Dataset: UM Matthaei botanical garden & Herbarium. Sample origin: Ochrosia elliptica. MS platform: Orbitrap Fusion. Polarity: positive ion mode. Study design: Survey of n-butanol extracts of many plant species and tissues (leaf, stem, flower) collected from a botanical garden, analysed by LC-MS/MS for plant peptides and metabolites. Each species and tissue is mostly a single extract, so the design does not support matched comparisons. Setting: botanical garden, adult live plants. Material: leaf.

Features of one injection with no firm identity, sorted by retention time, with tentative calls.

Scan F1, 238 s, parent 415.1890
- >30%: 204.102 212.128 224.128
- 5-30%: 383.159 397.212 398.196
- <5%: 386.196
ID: Ranked ion formulas (unconfirmed): C22H28ClN4O2+ (80% of fragment height); C19H31N2O6S+ (77% of fragment height). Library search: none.

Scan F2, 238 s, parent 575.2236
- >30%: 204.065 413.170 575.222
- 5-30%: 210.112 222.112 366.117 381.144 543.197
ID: Best ion formula, uncertain: C28H35N2O11+. This ion alone may not settle the call. Confidence 0.64.
Peak assignments: 575.222 C28H35N2O11+ precursor; 543.197 C27H31N2O10+; 413.170 C22H25N2O6+; 381.144 C21H21N2O5+; 366.117 C17H20NO8+; 222.112 C12H16NO3+; 210.112 C11H16NO3+; 204.065 C11H10NO3+

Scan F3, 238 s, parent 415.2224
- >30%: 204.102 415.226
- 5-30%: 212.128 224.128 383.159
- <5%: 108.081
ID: Ranked ion formulas (unconfirmed): C23H31N2O5+ (90% of fragment height). The first would be C23H30N2O5 as [M+H]+. If C23H31N2O5+: assigned ions: 224.128 C12H18NO3+, 212.128 C11H18NO3+, 204.102 C12H14NO2+, 108.081 C7H10N+. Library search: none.

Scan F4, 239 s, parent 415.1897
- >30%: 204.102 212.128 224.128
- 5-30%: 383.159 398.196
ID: Ranked ion formulas (unconfirmed): C19H31N2O6S+ (81% of fragment height). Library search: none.

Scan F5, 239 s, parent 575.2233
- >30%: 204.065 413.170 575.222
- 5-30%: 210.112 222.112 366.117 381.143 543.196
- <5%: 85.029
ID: Mass differences fit C6H10O5 to 413.170. Ranked ion formulas (unconfirmed): C28H35N2O11+ (100% of fragment height). If C28H35N2O11+: main product ions: 543.196 C27H31N2O10+, 413.170 C22H25N2O6+, 381.143 C21H21N2O5+, 366.117 C17H20NO8+, 222.112 C12H16NO3+, 210.112 C11H16NO3+, 204.065 C11H10NO3+, 85.029 C4H5O2+. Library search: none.

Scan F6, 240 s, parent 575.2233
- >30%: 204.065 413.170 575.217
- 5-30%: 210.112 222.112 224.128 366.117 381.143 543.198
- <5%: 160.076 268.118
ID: Mass differences fit C6H10O5 to 413.170. Ranked ion formulas (unconfirmed): C28H35N2O11+ (86% of fragment height). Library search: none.

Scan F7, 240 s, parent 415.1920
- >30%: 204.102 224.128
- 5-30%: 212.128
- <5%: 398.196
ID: Ranked ion formulas (unconfirmed): C15H31N2O11+ (79% of fragment height). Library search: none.

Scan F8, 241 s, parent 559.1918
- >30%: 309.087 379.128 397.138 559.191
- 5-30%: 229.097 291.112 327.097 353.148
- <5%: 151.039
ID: Ion C27H31N2O11+, likely [M+H]+ of C27H30N2O11; structure open. Confidence 0.89.
Peak assignments: 559.191 C27H31N2O11+ precursor; 397.138 C21H21N2O6+; 379.128 C21H19N2O5+; 353.148 C20H21N2O4+; 327.097 C17H15N2O5+; 309.087 C17H13N2O4+; 291.112 C18H15N2O2+; 229.097 C13H13N2O2+; 151.039 C8H7O3+
Candidates for C27H30N2O11 [M+H]+, with the chance of each: 0.13 C=CC1C(OC2OC(CO)C(O)C(O)C2O)OC=C(C(=O)O)C1CC1=NC(C(=O)O)Cc2c1[nH]c1ccccc21 (in silico); 0.04 C=CC1C(OC2OC(CO)C(O)C(O)C2O)OC=C2C(=O)N3C(C(=O)O)CC4(C(=O)Nc5ccccc54)C3CC21; 0.83 none of these

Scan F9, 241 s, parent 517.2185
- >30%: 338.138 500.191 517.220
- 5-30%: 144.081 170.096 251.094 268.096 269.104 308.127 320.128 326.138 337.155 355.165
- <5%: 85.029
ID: Likely Strictosidinic acid, C=CC1C(OC2OC(CO)C(O)C(O)C2O)OC=C(C(=O)O)C1CC1NCCc2c1[nH]c1ccccc21 or a close isomer (C26H32N2O9, [M+H]+). Likely class: Prenol lipids. Confidence 0.86.
Peak assignments: 517.220 C26H33N2O9+ precursor; 500.191 C26H30NO9+; 355.165 C20H23N2O4+; 338.138 C20H20NO4+; 337.155 C20H21N2O3+; 326.138 C19H20NO4+; 320.128 C20H18NO3+; 308.127 C19H18NO3+; 268.096 C16H14NO3+; 170.096 C12H12N+; 144.081 C10H10N+; 85.029 C4H5O2+
Candidates for C26H32N2O9 [M+H]+, with the chance of each: 0.86 Strictosidinic acid, C=CC1C(OC2OC(CO)C(O)C(O)C2O)OC=C(C(=O)O)C1CC1NCCc2c1[nH]c1ccccc21; 0.14 none of these

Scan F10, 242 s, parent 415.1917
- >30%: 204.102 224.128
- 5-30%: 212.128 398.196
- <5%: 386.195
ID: No confident formula. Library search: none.

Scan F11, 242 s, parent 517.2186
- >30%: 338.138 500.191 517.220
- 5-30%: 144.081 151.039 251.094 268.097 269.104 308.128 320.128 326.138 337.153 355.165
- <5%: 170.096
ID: Likely Strictosidinic acid, C=CC1C(OC2OC(CO)C(O)C(O)C2O)OC=C(C(=O)O)C1CC1NCCc2c1[nH]c1ccccc21 or a close isomer (C26H32N2O9, [M+H]+). Likely class: Prenol lipids. Confidence 0.86.
Peak assignments: 517.220 C26H33N2O9+ precursor; 500.191 C26H30NO9+; 355.165 C20H23N2O4+; 338.138 C20H20NO4+; 326.138 C19H20NO4+; 320.128 C20H18NO3+; 308.128 C19H18NO3+; 268.097 C16H14NO3+; 170.096 C12H12N+; 151.039 C8H7O3+; 144.081 C10H10N+
Candidates for C26H32N2O9 [M+H]+, with the chance of each: 0.86 Strictosidinic acid, C=CC1C(OC2OC(CO)C(O)C(O)C2O)OC=C(C(=O)O)C1CC1NCCc2c1[nH]c1ccccc21; 0.14 none of these

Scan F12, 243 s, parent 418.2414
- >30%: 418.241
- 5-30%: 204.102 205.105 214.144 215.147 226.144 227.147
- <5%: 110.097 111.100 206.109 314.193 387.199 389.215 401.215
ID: Best ion formula, uncertain: C24H36NO3S+. Confidence 0.51.
Peak assignments: 418.241 C24H36NO3S+ precursor; 401.215 C24H33O3S+; 389.215 C23H33O3S+; 387.199 C23H31O3S+; 314.193 C20H28NS+; 227.147 C13H23OS+; 226.144 C12H20NO3+; 215.147 C12H23OS+; 214.144 C11H20NO3+; 205.105 C13H17S+; 204.102 C12H14NO2+; 110.097 C7H12N+

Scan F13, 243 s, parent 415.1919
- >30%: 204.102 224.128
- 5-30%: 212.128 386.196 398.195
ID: Best ion formula, uncertain: C18H32NaO9+. This scan alone may not settle the call.

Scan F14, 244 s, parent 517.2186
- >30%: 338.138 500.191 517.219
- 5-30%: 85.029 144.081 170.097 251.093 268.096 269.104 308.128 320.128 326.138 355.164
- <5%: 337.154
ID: Likely Strictosidinic acid, C=CC1C(OC2OC(CO)C(O)C(O)C2O)OC=C(C(=O)O)C1CC1NCCc2c1[nH]c1ccccc21 or a close isomer (C26H32N2O9, [M+H]+). Likely class: Prenol lipids. Confidence 0.86.
Peak assignments: 517.219 C26H33N2O9+ precursor; 500.191 C26H30NO9+; 355.164 C20H23N2O4+; 338.138 C20H20NO4+; 337.154 C20H21N2O3+; 326.138 C19H20NO4+; 320.128 C20H18NO3+; 308.128 C19H18NO3+; 269.104 C16H15NO3+•; 268.096 C16H14NO3+; 170.097 C12H12N+; 144.081 C10H10N+; 85.029 C4H5O2+
Candidates for C26H32N2O9 [M+H]+, with the chance of each: 0.86 Strictosidinic acid, C=CC1C(OC2OC(CO)C(O)C(O)C2O)OC=C(C(=O)O)C1CC1NCCc2c1[nH]c1ccccc21; 0.14 none of these

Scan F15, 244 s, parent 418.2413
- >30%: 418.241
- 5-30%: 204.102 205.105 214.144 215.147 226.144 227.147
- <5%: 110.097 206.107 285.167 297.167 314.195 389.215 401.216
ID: The ion is C23H33N2O5+. The selected precursor is its M+1 isotope peak.

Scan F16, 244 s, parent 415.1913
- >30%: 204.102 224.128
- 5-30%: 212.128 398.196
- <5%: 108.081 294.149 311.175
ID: Best ion formula, uncertain: C18H32NaO9+. This scan alone may not settle the call.

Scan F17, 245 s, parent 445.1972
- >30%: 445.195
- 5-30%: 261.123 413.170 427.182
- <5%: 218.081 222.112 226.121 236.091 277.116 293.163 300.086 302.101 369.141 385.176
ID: Tentatively COC(=O)C1=COC(C)C2CN3CCC4(C(=O)N(O)c5cc(OC)c(OC)cc54)C3CC12 or a related isomer (C23H28N2O7, [M+H]+). Confidence 0.50.
Peak assignments: 445.195 C23H29N2O7+ precursor; 413.170 C22H25N2O6+; 385.176 C21H25N2O5+; 302.101 C16H16NO5+; 300.086 C16H14NO5+; 261.123 C14H17N2O3+; 236.091 C12H14NO4+; 226.121 C12H18O4+•; 222.112 C12H16NO3+; 218.081 C12H12NO3+
Candidates for C23H28N2O7 [M+H]+, with the chance of each: 0.26 COC(=O)C1=COC(C)C2CN3CCC4(C(=O)N(O)c5cc(OC)c(OC)cc54)C3CC12; 0.03 COC(=O)C1=COC(C)C2CN3CCC4(OC3CC12)C(=O)Nc1cc(OC)c(OC)cc14; 0.71 none of these

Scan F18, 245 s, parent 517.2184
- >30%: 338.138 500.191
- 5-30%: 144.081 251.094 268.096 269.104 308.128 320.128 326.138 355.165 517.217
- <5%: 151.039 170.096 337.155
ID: Likely Strictosidinic acid, C=CC1C(OC2OC(CO)C(O)C(O)C2O)OC=C(C(=O)O)C1CC1NCCc2c1[nH]c1ccccc21 or a close isomer (C26H32N2O9, [M+H]+). Likely class: Prenol lipids. Confidence 0.86.
Peak assignments: 517.217 C26H33N2O9+ precursor; 500.191 C26H30NO9+; 355.165 C20H23N2O4+; 338.138 C20H20NO4+; 337.155 C20H21N2O3+; 326.138 C19H20NO4+; 320.128 C20H18NO3+; 308.128 C19H18NO3+; 268.096 C16H14NO3+; 170.096 C12H12N+; 151.039 C8H7O3+; 144.081 C10H10N+
Candidates for C26H32N2O9 [M+H]+, with the chance of each: 0.86 Strictosidinic acid, C=CC1C(OC2OC(CO)C(O)C(O)C2O)OC=C(C(=O)O)C1CC1NCCc2c1[nH]c1ccccc21; 0.14 none of these

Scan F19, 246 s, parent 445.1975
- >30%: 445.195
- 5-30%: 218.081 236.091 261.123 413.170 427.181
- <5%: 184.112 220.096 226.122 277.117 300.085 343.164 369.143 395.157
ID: Tentatively COC(=O)C1=COC(C)C2CN3CCC4(C(=O)N(O)c5cc(OC)c(OC)cc54)C3CC12 or a related isomer (C23H28N2O7, [M+H]+). Confidence 0.50.
Peak assignments: 445.195 C23H29N2O7+ precursor; 413.170 C22H25N2O6+; 343.164 C19H23N2O4+; 261.123 C14H17N2O3+; 236.091 C12H14NO4+; 226.122 C15H16NO+; 218.081 C12H12NO3+; 184.112 C13H14N+
Candidates for C23H28N2O7 [M+H]+, with the chance of each: 0.26 COC(=O)C1=COC(C)C2CN3CCC4(C(=O)N(O)c5cc(OC)c(OC)cc54)C3CC12; 0.03 COC(=O)C1=COC(C)C2CN3CCC4(OC3CC12)C(=O)Nc1cc(OC)c(OC)cc14; 0.71 none of these

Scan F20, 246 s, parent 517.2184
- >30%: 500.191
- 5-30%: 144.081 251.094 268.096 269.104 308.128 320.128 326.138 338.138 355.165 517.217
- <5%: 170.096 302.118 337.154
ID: Likely Strictosidinic acid, C=CC1C(OC2OC(CO)C(O)C(O)C2O)OC=C(C(=O)O)C1CC1NCCc2c1[nH]c1ccccc21 or a close isomer (C26H32N2O9, [M+H]+). Likely class: Prenol lipids. Confidence 0.86.
Peak assignments: 517.217 C26H33N2O9+ precursor; 500.191 C26H30NO9+; 355.165 C20H23N2O4+; 338.138 C20H20NO4+; 337.154 C20H21N2O3+; 326.138 C19H20NO4+; 320.128 C20H18NO3+; 308.128 C19H18NO3+; 268.096 C16H14NO3+; 170.096 C12H12N+; 144.081 C10H10N+
Candidates for C26H32N2O9 [M+H]+, with the chance of each: 0.86 Strictosidinic acid, C=CC1C(OC2OC(CO)C(O)C(O)C2O)OC=C(C(=O)O)C1CC1NCCc2c1[nH]c1ccccc21; 0.14 none of these

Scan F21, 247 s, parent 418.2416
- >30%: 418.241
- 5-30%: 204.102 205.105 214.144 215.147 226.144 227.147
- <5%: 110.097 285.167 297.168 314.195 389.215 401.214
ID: The ion is C23H33N2O5+. The selected precursor is its M+1 isotope peak.

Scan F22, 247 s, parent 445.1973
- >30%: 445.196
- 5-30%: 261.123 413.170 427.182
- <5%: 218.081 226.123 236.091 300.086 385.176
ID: Tentatively COC(=O)C1=COC(C)C2CN3CCC4(C(=O)N(O)c5cc(OC)c(OC)cc54)C3CC12 or a related isomer (C23H28N2O7, [M+H]+). Confidence 0.50.
Peak assignments: 445.196 C23H29N2O7+ precursor; 413.170 C22H25N2O6+; 385.176 C21H25N2O5+; 300.086 C16H14NO5+; 261.123 C14H17N2O3+; 236.091 C12H14NO4+; 226.123 C15H16NO+; 218.081 C12H12NO3+
Candidates for C23H28N2O7 [M+H]+, with the chance of each: 0.26 COC(=O)C1=COC(C)C2CN3CCC4(C(=O)N(O)c5cc(OC)c(OC)cc54)C3CC12; 0.03 COC(=O)C1=COC(C)C2CN3CCC4(OC3CC12)C(=O)Nc1cc(OC)c(OC)cc14; 0.71 none of these

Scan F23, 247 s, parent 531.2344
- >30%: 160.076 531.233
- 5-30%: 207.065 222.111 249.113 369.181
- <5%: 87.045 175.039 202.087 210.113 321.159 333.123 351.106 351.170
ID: Best ion formula, uncertain: C27H35N2O9+. Confidence 0.57.
Peak assignments: 531.233 C27H35N2O9+ precursor; 369.181 C21H25N2O4+; 351.170 C21H23N2O3+; 351.106 C17H19O8+; 321.159 C20H21N2O2+; 249.113 C14H17O4+; 210.113 C11H16NO3+; 207.065 C11H11O4+; 202.087 C12H12NO2+; 175.039 C10H7O3+; 160.076 C10H10NO+; 87.045 C4H7O2+
Candidates for C27H34N2O9 [M+H]+, with the chance of each: 0.21 Glabratine, C=CC(CO)C1CC2c3[nH]c4cccc(OC5OC(CO)C(O)C(O)C5O)c4c3CCN2C=C1C(=O)OC; 0.15 COC(=O)C1=COC(C)C2CN3CCc4c([nH]c5cccc(OC6OC(CO)C(O)C(O)C6O)c45)C3CC12; 0.64 none of these

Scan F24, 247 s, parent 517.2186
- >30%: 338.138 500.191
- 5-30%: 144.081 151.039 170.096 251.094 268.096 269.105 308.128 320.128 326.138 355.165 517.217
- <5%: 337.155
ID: Likely Strictosidinic acid, C=CC1C(OC2OC(CO)C(O)C(O)C2O)OC=C(C(=O)O)C1CC1NCCc2c1[nH]c1ccccc21 or a close isomer (C26H32N2O9, [M+H]+). Likely class: Prenol lipids. Confidence 0.86.
Peak assignments: 517.217 C26H33N2O9+ precursor; 500.191 C26H30NO9+; 355.165 C20H23N2O4+; 338.138 C20H20NO4+; 337.155 C20H21N2O3+; 326.138 C19H20NO4+; 320.128 C20H18NO3+; 308.128 C19H18NO3+; 268.096 C16H14NO3+; 170.096 C12H12N+; 151.039 C8H7O3+; 144.081 C10H10N+
Candidates for C26H32N2O9 [M+H]+, with the chance of each: 0.86 Strictosidinic acid, C=CC1C(OC2OC(CO)C(O)C(O)C2O)OC=C(C(=O)O)C1CC1NCCc2c1[nH]c1ccccc21; 0.14 none of these

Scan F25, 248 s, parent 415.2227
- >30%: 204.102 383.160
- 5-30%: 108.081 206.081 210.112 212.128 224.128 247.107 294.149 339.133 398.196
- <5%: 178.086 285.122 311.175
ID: Ion C23H31N2O5+, likely [M+H]+ of C23H30N2O5; structure open. Likely class: Corynanthean-type alkaloids. Confidence 0.94.
Peak assignments: 398.196 C23H28NO5+; 311.175 C19H23N2O2+; 294.149 C19H20NO2+; 285.122 C16H17N2O3+; 247.107 C13H15N2O3+; 224.128 C12H18NO3+; 212.128 C11H18NO3+; 210.112 C11H16NO3+; 206.081 C11H12NO3+; 204.102 C12H14NO2+; 178.086 C10H12NO2+; 108.081 C7H10N+
Candidates for C23H30N2O5 [M+H]+, with the chance of each: 0.10 Seredine, COC(=O)C1C(O)CCC2CN3CCc4c([nH]c5cc(OC)c(OC)cc45)C3CC21; 0.09 CC=C1CN2CCc3c([nH]c4cc(OC)c(OC)cc34)C2CC1C(CO)C(=O)OC (in silico); 0.81 none of these

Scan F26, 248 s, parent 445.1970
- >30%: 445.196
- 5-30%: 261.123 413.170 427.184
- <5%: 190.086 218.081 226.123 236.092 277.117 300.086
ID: Tentatively COC(=O)C1=COC(C)C2CN3CCC4(C(=O)N(O)c5cc(OC)c(OC)cc54)C3CC12 or a related isomer (C23H28N2O7, [M+H]+). Confidence 0.50.
Peak assignments: 445.196 C23H29N2O7+ precursor; 413.170 C22H25N2O6+; 300.086 C16H14NO5+; 277.117 C14H17N2O4+; 261.123 C14H17N2O3+; 236.092 C12H14NO4+; 226.123 C15H16NO+; 218.081 C12H12NO3+; 190.086 C11H12NO2+
Candidates for C23H28N2O7 [M+H]+, with the chance of each: 0.26 COC(=O)C1=COC(C)C2CN3CCC4(C(=O)N(O)c5cc(OC)c(OC)cc54)C3CC12; 0.03 COC(=O)C1=COC(C)C2CN3CCC4(OC3CC12)C(=O)Nc1cc(OC)c(OC)cc14; 0.71 none of these

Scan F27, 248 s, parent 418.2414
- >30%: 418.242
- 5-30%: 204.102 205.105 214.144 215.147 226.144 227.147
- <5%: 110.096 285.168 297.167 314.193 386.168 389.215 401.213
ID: The ion is C23H33N2O5+. The selected precursor is its M+1 isotope peak.

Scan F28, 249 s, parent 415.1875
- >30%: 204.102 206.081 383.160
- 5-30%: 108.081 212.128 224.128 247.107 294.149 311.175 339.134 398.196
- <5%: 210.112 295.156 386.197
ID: By mass alone: 108.081 C7H10N+. Ranked ion formulas (unconfirmed): C22H27N2O6+ (89% of fragment height). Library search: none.

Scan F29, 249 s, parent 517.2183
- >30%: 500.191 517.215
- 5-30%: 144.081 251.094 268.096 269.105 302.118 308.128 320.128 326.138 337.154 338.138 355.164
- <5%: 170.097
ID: Likely Strictosidinic acid, C=CC1C(OC2OC(CO)C(O)C(O)C2O)OC=C(C(=O)O)C1CC1NCCc2c1[nH]c1ccccc21 or a close isomer (C26H32N2O9, [M+H]+). Likely class: Prenol lipids. Confidence 0.86.
Peak assignments: 517.215 C26H33N2O9+ precursor; 500.191 C26H30NO9+; 355.164 C20H23N2O4+; 338.138 C20H20NO4+; 337.154 C20H21N2O3+; 326.138 C19H20NO4+; 320.128 C20H18NO3+; 308.128 C19H18NO3+; 268.096 C16H14NO3+; 170.097 C12H12N+; 144.081 C10H10N+
Candidates for C26H32N2O9 [M+H]+, with the chance of each: 0.86 Strictosidinic acid, C=CC1C(OC2OC(CO)C(O)C(O)C2O)OC=C(C(=O)O)C1CC1NCCc2c1[nH]c1ccccc21; 0.14 none of these
